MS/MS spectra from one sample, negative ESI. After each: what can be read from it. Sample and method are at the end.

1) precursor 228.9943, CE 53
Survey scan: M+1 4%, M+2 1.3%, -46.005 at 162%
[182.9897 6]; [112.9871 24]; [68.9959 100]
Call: Best ion formula, uncertain: C4H3F6O4-. Eluted at 11.7 min.
Peak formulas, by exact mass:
  68.9959 CF3-
  182.9897 C3HF6O2- loss of CH2O2

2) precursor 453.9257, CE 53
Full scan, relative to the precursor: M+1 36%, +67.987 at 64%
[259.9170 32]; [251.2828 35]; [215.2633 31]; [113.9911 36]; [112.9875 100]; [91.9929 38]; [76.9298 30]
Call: Likely inorganic or metal-containing ion. A better scan would help confirm this. Eluted at 11.7 min.

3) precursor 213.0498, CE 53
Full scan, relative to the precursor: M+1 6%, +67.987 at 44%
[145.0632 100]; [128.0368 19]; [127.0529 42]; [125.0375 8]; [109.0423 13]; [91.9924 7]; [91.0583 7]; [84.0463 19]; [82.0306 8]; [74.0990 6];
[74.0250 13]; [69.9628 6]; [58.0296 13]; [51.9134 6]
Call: Best ion formula, uncertain: C6H10N2NaO5-. Another ion of the same compound would help confirm this. Eluted at 11.8 min.

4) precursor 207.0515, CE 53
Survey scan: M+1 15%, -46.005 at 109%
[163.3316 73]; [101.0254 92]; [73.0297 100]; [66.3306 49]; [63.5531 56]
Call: The ion is C7H11O7-. A better scan would help confirm this. Eluted at 11.8 min.
Peak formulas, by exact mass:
  73.0297 C3H5O2-
  101.0254 C4H5O3-

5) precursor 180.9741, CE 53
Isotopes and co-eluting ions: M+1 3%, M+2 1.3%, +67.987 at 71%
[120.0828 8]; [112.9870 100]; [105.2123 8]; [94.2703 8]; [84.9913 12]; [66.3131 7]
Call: Likely inorganic or metal-containing ion. A better scan would help confirm this. Eluted at 11.9 min.

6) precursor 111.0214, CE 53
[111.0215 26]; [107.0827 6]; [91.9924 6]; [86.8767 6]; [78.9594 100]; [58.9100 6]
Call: Likely inorganic or metal-containing ion. A better scan would help confirm this. Eluted at 11.9 min.

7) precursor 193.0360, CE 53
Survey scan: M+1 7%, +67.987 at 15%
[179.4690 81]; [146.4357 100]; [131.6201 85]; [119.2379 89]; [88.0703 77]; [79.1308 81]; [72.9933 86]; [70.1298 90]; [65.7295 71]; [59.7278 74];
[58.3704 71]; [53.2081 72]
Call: Best ion formula, uncertain: C6H9O7-. A better scan would help confirm this. Much of the strong signal is not assigned to this ion. Eluted at 11.9 min.

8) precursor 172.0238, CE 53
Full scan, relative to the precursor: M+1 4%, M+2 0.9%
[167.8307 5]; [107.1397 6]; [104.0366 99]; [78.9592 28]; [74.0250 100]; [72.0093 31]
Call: Fragments with one fitting formula: 74.0250 C2H4NO2-, 72.0093 C2H2NO2-. Commonly read as 74.0250 (glycinate), though other structures fit. No confident formula. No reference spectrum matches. Eluted at 12.0 min.

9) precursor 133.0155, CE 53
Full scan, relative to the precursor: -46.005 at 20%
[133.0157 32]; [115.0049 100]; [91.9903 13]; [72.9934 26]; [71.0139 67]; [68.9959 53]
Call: Best ion formula, uncertain: C5HN4O-. A better scan would help confirm this. Eluted at 12.0 min.

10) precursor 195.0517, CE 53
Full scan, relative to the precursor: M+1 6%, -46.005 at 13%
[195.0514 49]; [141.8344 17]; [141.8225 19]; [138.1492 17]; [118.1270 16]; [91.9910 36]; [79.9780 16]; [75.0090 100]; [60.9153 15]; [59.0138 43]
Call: Best ion formula, uncertain: C6H11O7-. A better scan would help confirm this. Eluted at 12.0 min.
Peak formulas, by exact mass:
  59.0138 C2H3O2-
  75.0090 C2H3O3-
  195.0514 C6H11O7- (precursor)

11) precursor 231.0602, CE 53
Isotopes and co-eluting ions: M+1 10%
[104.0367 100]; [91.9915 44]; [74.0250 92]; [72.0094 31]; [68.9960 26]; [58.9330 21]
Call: Fragments with one fitting formula: 74.0250 C2H4NO2-, 72.0094 C2H2NO2-. Commonly read as 74.0250 (glycinate), though other structures fit. No confident formula. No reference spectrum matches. Eluted at 12.0 min.

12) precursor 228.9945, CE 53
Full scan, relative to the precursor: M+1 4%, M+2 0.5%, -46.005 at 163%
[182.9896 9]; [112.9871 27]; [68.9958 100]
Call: Best ion formula, uncertain: C4H3F6O4-. Eluted at 12.1 min.
Peak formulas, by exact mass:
  68.9958 CF3-
  182.9896 C3HF6O2- loss of CH2O2

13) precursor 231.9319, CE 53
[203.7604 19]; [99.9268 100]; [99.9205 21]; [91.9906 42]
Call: Likely inorganic or metal-containing ion. Eluted at 12.1 min.

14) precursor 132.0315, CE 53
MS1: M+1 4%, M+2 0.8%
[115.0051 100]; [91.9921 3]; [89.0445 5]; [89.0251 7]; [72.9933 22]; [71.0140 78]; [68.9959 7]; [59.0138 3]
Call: Mass differences fit NH3 to 115.0051. Fragments with one fitting formula: 72.9933 C2HO3-, 71.0140 C3H3O2-. No confident formula. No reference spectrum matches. Eluted at 12.1 min.

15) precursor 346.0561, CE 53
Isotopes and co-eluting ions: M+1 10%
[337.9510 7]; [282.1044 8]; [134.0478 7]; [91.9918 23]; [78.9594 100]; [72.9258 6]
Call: C10H13N5O7P-; most likely C10H14N5O7P as [M-H]-. No structure assigned. A better scan would help confirm this. Eluted at 12.1 min.
Peak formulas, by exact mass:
  78.9594 O3P-
  134.0478 C5H4N5-
Possible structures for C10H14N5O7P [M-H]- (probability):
  adenosine 5'-monophosphate, Nc1ncnc2c1ncn2C1OC(COP(=O)(O)O)C(O)C1O (28%)
  2'-Deoxyguanosine 5'-monophosphate, Nc1nc(O)c2ncn(C3CC(O)C(COP(=O)(O)O)O3)c2n1 (11%)
  2'-Adenylic acid, Nc1ncnc2c1ncn2C1OC(CO)C(O)C1OP(=O)(O)O (11%)
  3'-AMP, Nc1ncnc2c1ncn2C1OC(CO)C(OP(=O)(O)O)C1O (5%)
  other (45%)

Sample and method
Mass spectrometer: Thermo Q Exactive Orbitrap
Run type: pooled QC
Run details: treatment group: Quality Control; material: Duodenum; sample source: Quality Control; chromatography: HILIC; Merck SeQuant ZIC-HILIC (150 x 2.1 mm, 5 µm)
Title: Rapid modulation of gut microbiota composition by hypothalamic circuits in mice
